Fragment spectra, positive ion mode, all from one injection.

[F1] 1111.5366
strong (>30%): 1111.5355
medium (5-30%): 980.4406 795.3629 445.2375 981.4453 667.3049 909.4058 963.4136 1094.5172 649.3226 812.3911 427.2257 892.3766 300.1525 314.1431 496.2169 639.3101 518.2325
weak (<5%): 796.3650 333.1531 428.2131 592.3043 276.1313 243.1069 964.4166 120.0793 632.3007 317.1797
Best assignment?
Not annotated. tR 219 s.

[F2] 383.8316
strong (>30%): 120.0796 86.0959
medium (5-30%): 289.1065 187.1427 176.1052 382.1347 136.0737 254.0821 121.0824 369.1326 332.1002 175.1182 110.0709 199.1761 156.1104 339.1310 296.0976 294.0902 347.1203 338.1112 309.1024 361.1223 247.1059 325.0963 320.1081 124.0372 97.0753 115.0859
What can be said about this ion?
Low-mass fragments fit 115.0859 C5H11N2O+, 97.0753 C5H9N2+, 86.0959 C5H12N+. tR 219 s.

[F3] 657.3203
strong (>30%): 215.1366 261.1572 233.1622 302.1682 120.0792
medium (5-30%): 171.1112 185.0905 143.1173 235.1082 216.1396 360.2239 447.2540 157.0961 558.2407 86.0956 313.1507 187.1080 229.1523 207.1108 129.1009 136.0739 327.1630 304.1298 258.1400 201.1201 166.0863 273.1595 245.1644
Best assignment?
Low-mass fragments fit 143.1173 C7H15N2O+, 86.0956 C5H12N+. Candidate ion formulas, none certain: C31H49N2O13+ 0.08. tR 220 s.

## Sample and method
Organism or sample type: Mus musculus
Mass spectrometer: maXis
Sex: female
Method: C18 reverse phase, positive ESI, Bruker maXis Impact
Extract: 50% methanol
Health: unhealthy (Salmonella infected)
Material: feces
Time: day 15
Treatment: Salmonella infection
Study: SEED - Mouse Fecal Samples
Tags: mouse, fecal, CMI, SEED
